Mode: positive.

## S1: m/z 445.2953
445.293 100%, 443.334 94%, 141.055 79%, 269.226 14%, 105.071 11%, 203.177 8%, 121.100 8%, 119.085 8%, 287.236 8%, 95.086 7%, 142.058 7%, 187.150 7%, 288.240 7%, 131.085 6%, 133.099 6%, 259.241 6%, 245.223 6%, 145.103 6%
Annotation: Composition C27H41O5+; not identified further. This ion alone may not settle the call. tR 7.6 min.

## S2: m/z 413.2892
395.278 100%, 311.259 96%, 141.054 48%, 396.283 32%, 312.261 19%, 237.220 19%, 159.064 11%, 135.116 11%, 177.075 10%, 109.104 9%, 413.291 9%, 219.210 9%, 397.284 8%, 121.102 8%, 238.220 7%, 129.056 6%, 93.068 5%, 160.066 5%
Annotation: Ion formula probably C23H41O6+. tR 7.6 min.
Peak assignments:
  413.291 = precursor
  395.278 = C23H39O5+ (loss of H2O)
  311.259 = C19H35O3+
  237.220 = C16H29O+
  219.210 = C16H27+
  177.075 = C7H13O5+
  141.054 = C7H9O3+
  135.116 = C10H15+

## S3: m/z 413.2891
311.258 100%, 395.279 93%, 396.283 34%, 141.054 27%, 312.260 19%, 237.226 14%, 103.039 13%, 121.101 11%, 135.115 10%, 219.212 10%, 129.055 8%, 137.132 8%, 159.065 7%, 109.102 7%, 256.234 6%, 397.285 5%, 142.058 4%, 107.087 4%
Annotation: Ion formula probably C23H41O6+. tR 7.6 min.
Peak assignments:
  395.279 = C23H39O5+ (loss of H2O)
  311.258 = C19H35O3+
  219.212 = C16H27+
  159.065 = C7H11O4+
  141.054 = C7H9O3+
  137.132 = C10H17+
  129.055 = C6H9O3+
  121.101 = C9H13+
  109.102 = C8H13+
  103.039 = C4H7O3+

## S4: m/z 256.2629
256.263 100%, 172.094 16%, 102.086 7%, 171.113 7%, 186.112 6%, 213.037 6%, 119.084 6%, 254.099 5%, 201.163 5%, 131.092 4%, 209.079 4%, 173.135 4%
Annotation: Ion formula probably C16H34NO+. This scan alone may not settle the call. tR 7.7 min.

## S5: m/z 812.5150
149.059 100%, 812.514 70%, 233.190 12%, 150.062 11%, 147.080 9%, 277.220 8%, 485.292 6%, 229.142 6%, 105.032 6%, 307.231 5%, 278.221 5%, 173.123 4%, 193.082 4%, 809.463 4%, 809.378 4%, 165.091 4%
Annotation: Tentatively CCCCCCCCc1ccc(OCCOCCOCCOCCOCCOCCOCCOCCOCCOCCOCCOC(=O)c2ccccc2)cc1 (C43H70O13, [M+NH4]+). (p = 0.60). tR 7.7 min.
Structure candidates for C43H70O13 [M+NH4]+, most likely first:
  CCCCCCCCc1ccc(OCCOCCOCCOCCOCCOCCOCCOCCOCCOCCOCCOC(=O)c2ccccc2)cc1, p=60%
  CC(C)(C)CC(C)(C)c1ccc(OCCOCCOCCOCCOCCOCCOCCOCCOCCOCCOCCOC(=O)c2ccccc2)cc1 (in silico), p=3%
  not listed, p=37%
Peak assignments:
  812.514 = precursor
  233.190 = C16H25O+
  229.142 = C12H21O4+
  149.059 = C9H9O2+
  147.080 = C10H11O+

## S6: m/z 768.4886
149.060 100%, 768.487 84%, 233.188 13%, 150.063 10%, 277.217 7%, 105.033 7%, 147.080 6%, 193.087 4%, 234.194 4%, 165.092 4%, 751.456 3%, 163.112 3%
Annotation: Likely formula C41H66O12 ([M+NH4]+, ion C41H70NO12+). Likely class: Benzene and substituted derivatives. (p = 0.86). tR 7.8 min.
Structure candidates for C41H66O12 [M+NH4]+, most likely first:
  CCCCCCCCc1ccc(OCCOCCOCCOCCOCCOCCOCCOCCOCCOCCOC(=O)c2ccccc2)cc1, p=46%
  CC(C)(C)CC(C)(C)c1ccc(OCCOCCOCCOCCOCCOCCOCCOCCOCCOCCOC(=O)c2ccccc2)cc1 (in silico), p=7%
  not listed, p=47%
Peak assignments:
  768.487 = precursor
  277.217 = C18H29O2+
  149.060 = C9H9O2+
  147.080 = C10H11O+
  105.033 = C7H5O+

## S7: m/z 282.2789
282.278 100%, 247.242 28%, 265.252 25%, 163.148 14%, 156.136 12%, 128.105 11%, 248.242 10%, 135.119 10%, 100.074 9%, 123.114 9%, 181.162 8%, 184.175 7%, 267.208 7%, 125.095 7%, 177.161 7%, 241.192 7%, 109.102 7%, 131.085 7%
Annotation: Composition C18H36NO+; not identified further. tR 7.9 min.

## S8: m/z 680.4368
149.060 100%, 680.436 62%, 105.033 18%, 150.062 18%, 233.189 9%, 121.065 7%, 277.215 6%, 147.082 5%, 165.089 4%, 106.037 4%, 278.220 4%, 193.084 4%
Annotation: Tentatively CCCCCCCCc1ccc(OCCOCCOCCOCCOCCOCCOCCOCCOC(=O)c2ccccc2)cc1 (C37H58O10, [M+NH4]+). (p = 0.66). tR 8.0 min.
Structure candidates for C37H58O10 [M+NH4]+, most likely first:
  CCCCCCCCc1ccc(OCCOCCOCCOCCOCCOCCOCCOCCOC(=O)c2ccccc2)cc1, p=66%
  not listed, p=34%
Peak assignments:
  680.436 = precursor
  277.215 = C18H29O2+
  233.189 = C16H25O+
  149.060 = C9H9O2+
  121.065 = C8H9O+
  105.033 = C7H5O+

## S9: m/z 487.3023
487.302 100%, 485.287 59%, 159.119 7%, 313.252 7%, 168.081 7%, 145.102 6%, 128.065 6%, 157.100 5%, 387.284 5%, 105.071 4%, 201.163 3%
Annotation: Ion formula probably C27H44NaO6+. tR 8.0 min.

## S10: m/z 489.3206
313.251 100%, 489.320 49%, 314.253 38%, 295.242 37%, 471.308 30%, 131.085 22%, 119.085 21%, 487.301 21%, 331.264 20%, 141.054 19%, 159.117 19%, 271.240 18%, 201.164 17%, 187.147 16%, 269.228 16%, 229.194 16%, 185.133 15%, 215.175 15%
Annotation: Ion formula probably C29H45O6+. (p = 0.84). tR 8.0 min.
Peak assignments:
  489.320 = precursor
  471.308 = C29H43O5+ (loss of H2O)
  331.264 = C22H35O2+
  313.251 = C22H33O+
  295.242 = C22H31+
  271.240 = C20H31+
  269.228 = C20H29+
  229.194 = C17H25+
  201.164 = C15H21+
  187.147 = C14H19+
  185.133 = C14H17+
  159.117 = C12H15+
  141.054 = C7H9O3+
  131.085 = C10H11+
  119.085 = C9H11+

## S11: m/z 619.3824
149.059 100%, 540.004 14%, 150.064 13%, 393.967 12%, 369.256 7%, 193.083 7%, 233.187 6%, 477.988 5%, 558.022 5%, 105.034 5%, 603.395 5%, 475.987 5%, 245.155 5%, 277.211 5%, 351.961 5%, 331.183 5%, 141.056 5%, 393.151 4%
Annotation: Ion formula probably C35H55O9+. This ion alone may not settle the call. (p = 0.72). tR 8.0 min.
Peak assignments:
  393.151 = C20H25O8+
  245.155 = C16H21O2+
  149.059 = C9H9O2+
  105.034 = C7H5O+

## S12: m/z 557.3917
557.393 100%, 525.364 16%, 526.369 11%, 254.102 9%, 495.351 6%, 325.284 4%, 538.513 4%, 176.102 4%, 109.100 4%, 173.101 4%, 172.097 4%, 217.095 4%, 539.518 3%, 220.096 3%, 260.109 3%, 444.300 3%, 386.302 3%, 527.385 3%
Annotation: Likely formula C31H54N2O5 ([M+Na]+, ion C31H54N2NaO5+). This scan alone may not settle the call. (p = 0.80). tR 8.1 min.
Structure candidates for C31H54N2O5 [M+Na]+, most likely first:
  CCCCCCCCCC(C)=CC(CC=CCCC(=O)N(C)C(COC)C(=O)N1CCCC1C(C)=O)OC, p=22%
  not listed, p=78%
Peak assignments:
  557.393 = precursor
  525.364 = C30H50N2NaO4+ (loss of CH4O)
  386.302 = C23H41NNaO2+
  254.102 = C12H16NO5+
  220.096 = C12H14NO3+
  217.095 = C10H14N2NaO2+
  172.097 = C8H14NO3+

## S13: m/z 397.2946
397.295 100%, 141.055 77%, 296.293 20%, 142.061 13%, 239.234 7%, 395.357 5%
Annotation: Ion formula probably C23H41O5+. Likely class: Fatty Acyls. (p = 0.72). tR 8.1 min.
Structure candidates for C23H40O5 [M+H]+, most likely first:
  CCCCCCCCCCCCCCCC(=O)OCC(O)C1C=C(C)C(=O)O1, p=7%
  C=C1OC(CCOC(=O)CCCCCCCCCCCCCCC)C(O)=C1O, p=4%
  not listed, p=89%
Peak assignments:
  397.295 = precursor
  141.055 = C7H9O3+

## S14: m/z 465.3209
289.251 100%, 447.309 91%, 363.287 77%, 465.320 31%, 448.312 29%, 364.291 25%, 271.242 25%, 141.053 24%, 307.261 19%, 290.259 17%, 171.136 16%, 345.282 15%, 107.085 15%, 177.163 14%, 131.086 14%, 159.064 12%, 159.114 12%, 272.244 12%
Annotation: Likely formula C27H44O6 ([M+H]+, ion C27H45O6+). (p = 0.80). tR 8.2 min.
Peak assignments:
  465.320 = precursor
  447.309 = C27H43O5+ (loss of H2O)
  363.287 = C23H39O3+
  307.261 = C20H35O2+
  290.259 = C20H34O+•
  289.251 = C20H33O+
  271.242 = C20H31+
  177.163 = C13H21+
  131.086 = C10H11+
  107.085 = C8H11+

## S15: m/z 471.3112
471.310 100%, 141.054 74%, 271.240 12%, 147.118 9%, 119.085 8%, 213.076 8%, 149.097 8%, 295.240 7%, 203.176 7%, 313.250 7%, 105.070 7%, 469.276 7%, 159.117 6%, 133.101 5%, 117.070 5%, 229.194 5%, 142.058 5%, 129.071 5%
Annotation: Ion formula probably C29H43O5+. This ion alone may not settle the call. (p = 0.80). tR 8.2 min.
Peak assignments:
  471.310 = precursor
  295.240 = C22H31+
  229.194 = C17H25+
  213.076 = C10H13O5+
  159.117 = C12H15+
  149.097 = C10H13O+
  147.118 = C11H15+
  141.054 = C7H9O3+
  133.101 = C10H13+
  129.071 = C10H9+
  119.085 = C9H11+
  117.070 = C9H9+
  105.070 = C8H9+

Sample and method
Organism: Cyanobacteria
Mass spectrometer: maXis
Study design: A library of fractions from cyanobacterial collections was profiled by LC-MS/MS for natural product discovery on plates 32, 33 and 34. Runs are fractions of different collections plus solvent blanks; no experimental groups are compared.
Study: Cyanobacteria Plate 32 33 34
Accession: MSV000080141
